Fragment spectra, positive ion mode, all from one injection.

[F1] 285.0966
large, > 15 % at m/z 285.096 [C14H13N4O3+ (precursor)]	260.104	215.099	214.095 [C12H12N3O+ (loss of C2HNO2)]	186.102 [C11H12N3+ (loss of C3HNO3)]	171.088	159.090 [C10H11N2+]	156.067	143.117	129.101	116.068	86.095	84.079	70.065 [C4H8N+].
Annotation?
Best ion formula, uncertain: C14H13N4O3+. (p = 0.54). tR 2.2 min.

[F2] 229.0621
large, > 15 % at m/z 212.036 [C9H10NO3S+ (loss of NH3)]	168.079	158.094	158.026 [C6H8NO2S+ (loss of C3H5NO)]	143.071	130.063 [C9H8N+ (loss of H5NO3S)].
small, ≤ 15 % at m/z 229.061 [C9H13N2O3S+ (precursor)]	169.088	156.077	144.077	125.070 [C6H9N2O+]	108.042	84.082	80.048 [C5H6N+].
What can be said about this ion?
C9H13N2O3S+; most likely C9H12N2O3S as [M+H]+. No structure assigned. (p = 0.79). tR 2.0 min.

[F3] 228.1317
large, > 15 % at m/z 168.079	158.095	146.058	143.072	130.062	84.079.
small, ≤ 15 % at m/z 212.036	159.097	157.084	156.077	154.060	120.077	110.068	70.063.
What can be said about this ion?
Low-mass fragments fit 84.079 C5H10N+, 70.063 C4H8N+. tR 2.3 min.

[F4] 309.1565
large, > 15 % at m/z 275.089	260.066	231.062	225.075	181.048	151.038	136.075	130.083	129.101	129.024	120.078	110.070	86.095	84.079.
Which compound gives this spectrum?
Low-mass fragments fit 86.095 C5H12N+, 84.079 C5H10N+. tR 2.3 min.

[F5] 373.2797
large, > 15 % at m/z 199.178 [C11H23N2O+]	197.162 [C11H21N2O+]	129.100 [C6H13N2O+]	127.083	120.079	110.070 [C5H8N3+]	86.095 [C5H12N+]	84.079 [C5H10N+]	70.063 [C4H8N+].
small, ≤ 15 % at m/z 261.147	224.173 [C12H22N3O+]	155.077	143.112	84.042.
What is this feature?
C18H37N4O4+; most likely C18H36N4O4 as [M+H]+. No structure assigned. Likely class: Polypeptides. (p = 0.93). tR 2.1 min.
Possible structures for C18H36N4O4 [M+H]+ (probability): 8% Lys-Leu-Leu, CC(C)CC(NC(=O)C(CC(C)C)NC(=O)C(N)CCCCN)C(=O)O | 4% Lys-Leu-Ile, CCC(C)C(NC(=O)C(CC(C)C)NC(=O)C(N)CCCCN)C(=O)O | 4% Lys-Ile-Leu, CCC(C)C(NC(=O)C(N)CCCCN)C(=O)NC(CC(C)C)C(=O)O | 4% Lys-Ile-Ile, CCC(C)C(NC(=O)C(NC(=O)C(N)CCCCN)C(C)CC)C(=O)O | 80% not listed

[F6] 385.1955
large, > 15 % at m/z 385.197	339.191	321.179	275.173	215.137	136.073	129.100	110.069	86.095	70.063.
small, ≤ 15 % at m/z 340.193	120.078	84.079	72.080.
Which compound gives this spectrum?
Losses from the precursor: CH2O2 + H2O to 321.179. Low-mass fragments fit 86.095 C5H12N+, 84.079 C5H10N+, 72.080 C4H10N+, 70.063 C4H8N+. tR 2.3 min.

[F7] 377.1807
large, > 15 % at m/z 260.137 [C14H18N3O2+]	259.106 [C14H15N2O3+]	187.083 [C11H11N2O+]	159.090 [C10H11N2+]	158.081 [C7H12NO3+]	144.078 [C10H10N+]	136.074 [C8H10NO+]	132.079 [C9H10N+]	130.061	129.099	129.063	116.067	110.069 [C5H8N3+]	86.095 [C5H12N+].
Identity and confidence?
Tentatively CC(NC(=O)C(Cc1c[nH]c2ccccc12)NC(=O)C(N)C(C)O)C(=O)O or a related isomer (C18H24N4O5, [M+H]+). (p = 0.52). tR 1.9 min.
Possible structures for C18H24N4O5 [M+H]+ (probability): 41% CC(NC(=O)C(Cc1c[nH]c2ccccc12)NC(=O)C(N)C(C)O)C(=O)O | 59% not listed

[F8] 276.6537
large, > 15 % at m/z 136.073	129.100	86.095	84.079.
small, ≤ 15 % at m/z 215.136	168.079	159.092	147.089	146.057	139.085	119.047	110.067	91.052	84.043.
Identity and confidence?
Unknown. tR 2.1 min.

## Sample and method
Source: Homo sapiens
Acquired on: maXis
Sample metadata: method: positive polarity, maXis Q-TOF; material: homogenized human fecal material
Data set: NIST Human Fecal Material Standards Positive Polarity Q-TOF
